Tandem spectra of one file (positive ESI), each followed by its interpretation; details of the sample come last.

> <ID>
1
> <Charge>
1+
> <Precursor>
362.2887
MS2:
1. 55.054(26.3) <C4H7+>
2. 67.054(57.0) <C5H7+>
3. 71.049(100.0) <C4H7O+>
4. 71.085(13.3) <C5H11+>
5. 81.070(48.9) <C6H9+>
6. 83.085(17.7) <C6H11+>
7. 93.070(13.3) <C7H9+>
8. 97.101(16.2) <C7H13+>
9. 109.101(38.8) <C8H13+>
10. 155.143(58.2) <C10H19O+>
11. 173.117(59.0) <C9H17O3+ (C10H23NO2 lost)>
12. 189.112(24.8) <C9H17O4+ (C10H23NO lost)>
13. 227.164(18.1)
14. 277.216(16.3) <C18H29O2+ (CH11NO3 lost)>
Tentatively the lipid FA 19:1;O3 (C19H36O5, [M+NH4]+). tR 5.9 min.

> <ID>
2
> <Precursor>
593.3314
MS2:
1. 96.081(2.8)
2. 120.080(4.6) <C8H10N+>
3. 121.088(3.7)
4. 124.075(23.6) <C7H10NO+>
5. 136.076(6.1) <C8H10NO+>
6. 138.091(6.3) <C8H12NO+>
7. 164.070(6.8) <C9H10NO2+>
8. 180.102(100.0) <C10H14NO2+>
9. 285.159(6.4) <C17H21N2O2+>
10. 303.170(59.3) <C17H23N2O3+>
11. 343.164(12.2) <C19H23N2O4+>
12. 344.172(13.8) <C19H24N2O4+•>
13. 468.249(9.6) <C26H34N3O5+ (C7H11NO lost)>
14. 593.331(12.6) <C33H45N4O6+ precursor>
[M+H]+ of C33H44N4O6, probably Urobilinogen, CCC1=C(C)C(Cc2[nH]c(Cc3[nH]c(CC4NC(=O)C(C)=C4CC)c(C)c3CCC(=O)O)c(CCC(=O)O)c2C)NC1=O. Class: Tetrapyrroles and derivatives. tR 5.9 min.
Chance of each structure for C33H44N4O6 [M+H]+: Urobilinogen, CCC1=C(C)C(Cc2[nH]c(Cc3[nH]c(CC4NC(=O)C(C)=C4CC)c(C)c3CCC(=O)O)c(CCC(=O)O)c2C)NC1=O (0.71); CCC1=C(C)C(Cc2[nH]c(Cc3[nH]c(CC4NC(=O)C(CC)=C4C)c(C)c3CCC(=O)O)c(CCC(=O)O)c2C)NC1=O (0.06); something else (0.23)

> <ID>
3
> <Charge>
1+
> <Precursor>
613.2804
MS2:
1. 126.022(61.1) <C2H8NO3S+>
2. 145.101(13.5) <C11H13+>
3. 157.100(15.1) <C12H13+>
4. 159.117(14.0) <C12H15+>
5. 162.055(14.7) <C9H8NO2+>
6. 208.062(20.3)
7. 209.132(19.9)
8. 227.142(17.3) <C16H19O+>
9. 319.242(16.9) <C24H31+>
10. 337.253(36.7) <C24H33O+>
11. 462.266(100.0)
12. 480.277(52.3)
13. 498.288(38.3)
14. 516.297(19.1) <C26H46NO7S+ (H3NO3S lost)>
Composition C26H49N2O10S2+; not identified further. Class: Steroids and steroid derivatives. tR 5.9 min.

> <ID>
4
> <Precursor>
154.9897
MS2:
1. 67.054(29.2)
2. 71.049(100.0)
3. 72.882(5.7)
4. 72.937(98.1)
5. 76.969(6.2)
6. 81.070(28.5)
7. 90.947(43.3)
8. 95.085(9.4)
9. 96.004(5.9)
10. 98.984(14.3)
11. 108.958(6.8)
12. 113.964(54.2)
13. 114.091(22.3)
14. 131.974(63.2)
Reads as iron adduct ion (FeC4H7N2O+). tR 5.9 min.

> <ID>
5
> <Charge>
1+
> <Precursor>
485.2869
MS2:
1. 57.034(6.6) <C3H5O+>
2. 57.070(33.4) <C4H9+>
3. 67.054(5.6) <C5H7+>
4. 71.085(19.3) <C5H11+>
5. 81.070(10.8) <C6H9+>
6. 85.101(10.0) <C6H13+>
7. 95.085(14.2) <C7H11+>
8. 98.984(21.4) <H4O4P+>
9. 109.101(6.1) <C8H13+>
10. 155.010(10.1) <C3H8O5P+>
11. 313.273(100.0) <C19H37O3+ (C3H9O6P lost)>
12. 413.303(7.4) <C20H46O6P+ (C2O3 lost)>
13. 414.307(6.9)
14. 449.264(7.2) <C22H42O7P+ (2 H2O lost)>
Tentatively the lipid LPG 16:0 (C22H45O9P, [M+H]+). tR 5.9 min.

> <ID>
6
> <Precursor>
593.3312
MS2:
1. 96.080(2.5)
2. 120.080(2.8)
3. 124.075(20.6) <C7H10NO+>
4. 136.076(5.4) <C8H10NO+>
5. 138.091(6.3) <C8H12NO+>
6. 164.070(6.1) <C9H10NO2+>
7. 180.101(100.0) <C10H14NO2+>
8. 285.159(3.1)
9. 303.169(55.4) <C17H23N2O3+>
10. 343.163(7.8) <C19H23N2O4+>
11. 344.172(7.8)
12. 468.248(8.3) <C26H34N3O5+ (C7H11NO lost)>
13. 593.329(8.4) <C33H45N4O6+ precursor>
[M+H]+ of C33H44N4O6, probably Urobilinogen, CCC1=C(C)C(Cc2[nH]c(Cc3[nH]c(CC4NC(=O)C(C)=C4CC)c(C)c3CCC(=O)O)c(CCC(=O)O)c2C)NC1=O. tR 5.9 min.
Chance of each structure for C33H44N4O6 [M+H]+: Urobilinogen, CCC1=C(C)C(Cc2[nH]c(Cc3[nH]c(CC4NC(=O)C(C)=C4CC)c(C)c3CCC(=O)O)c(CCC(=O)O)c2C)NC1=O (0.71); CCC1=C(C)C(Cc2[nH]c(Cc3[nH]c(CC4NC(=O)C(CC)=C4C)c(C)c3CCC(=O)O)c(CCC(=O)O)c2C)NC1=O (0.06); something else (0.23)

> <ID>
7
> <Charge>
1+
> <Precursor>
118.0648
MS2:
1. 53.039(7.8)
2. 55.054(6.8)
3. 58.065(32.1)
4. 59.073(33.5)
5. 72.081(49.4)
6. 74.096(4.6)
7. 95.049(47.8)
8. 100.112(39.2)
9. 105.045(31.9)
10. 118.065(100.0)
Composition C8H8N+; not identified further. tR 6.0 min.

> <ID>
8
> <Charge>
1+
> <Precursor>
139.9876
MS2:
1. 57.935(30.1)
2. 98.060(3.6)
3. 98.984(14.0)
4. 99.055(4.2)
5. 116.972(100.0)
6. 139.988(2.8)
Likely inorganic or metal-containing ion. tR 6.0 min.

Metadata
Organism: Mus musculus
Acquired on: Q Exactive
Sample metadata: material: feces; extract: 70% methanol
Dataset: BAAT knockout mouse metabolome
Tags: Mouse, bile acid, BAAT
